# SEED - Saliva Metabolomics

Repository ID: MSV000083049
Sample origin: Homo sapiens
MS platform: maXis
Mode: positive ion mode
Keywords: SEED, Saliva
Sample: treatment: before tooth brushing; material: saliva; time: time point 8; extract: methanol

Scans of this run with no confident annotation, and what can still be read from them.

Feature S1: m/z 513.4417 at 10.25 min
strong (>30%): 160.0762 [C10H10NO+] 159.0925 [C10H11N2+] 177.1034 [C10H13N2O+]
medium (5-30%): 495.4316 [C33H55N2O+ loss of H2O] 161.0801 132.0817 [C9H10N+] 513.4444 [C33H57N2O2+ precursor] 130.0663 178.1064
weak (<5%): 496.4348 132.0439 510.4260 494.4916 95.0847 395.3876 131.0681 284.2960
ID: Likely N-[2-(5-hydroxy-1H-indol-3-yl)ethyl]tricosanamide, CCCCCCCCCCCCCCCCCCCCCCC(=O)NCCc1c[nH]c2ccc(O)cc12 or a close isomer (C33H56N2O2, [M+H]+).
Structure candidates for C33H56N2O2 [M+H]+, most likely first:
N-[2-(5-hydroxy-1H-indol-3-yl)ethyl]tricosanamide, CCCCCCCCCCCCCCCCCCCCCCC(=O)NCCc1c[nH]c2ccc(O)cc12 (73%)
none of these (27%)

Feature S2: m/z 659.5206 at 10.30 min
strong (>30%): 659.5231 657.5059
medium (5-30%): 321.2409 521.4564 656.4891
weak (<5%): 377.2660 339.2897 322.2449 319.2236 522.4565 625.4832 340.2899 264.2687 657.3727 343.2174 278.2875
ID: Ion formula C39H72NaO6+; adduct and structure open.

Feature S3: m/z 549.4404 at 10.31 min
strong (>30%): 264.2694 [C18H34N+]
medium (5-30%): 549.4403 [C34H58N2NaO2+ precursor] 252.2698 [C17H34N+] 282.2801 [C18H36NO+]
weak (<5%): 518.4930 506.4937 547.5029 546.4641 547.3518 298.3474
ID: Likely N-lignoceroyl-5-hydroxytryptamide, CCCCCCCCCCCCCCCCCCCCCCCC(=O)NCCc1c[nH]c2ccc(O)cc12 or a close isomer (C34H58N2O2, [M+Na]+). Class: Indoles and derivatives. This ion alone may not settle the call.
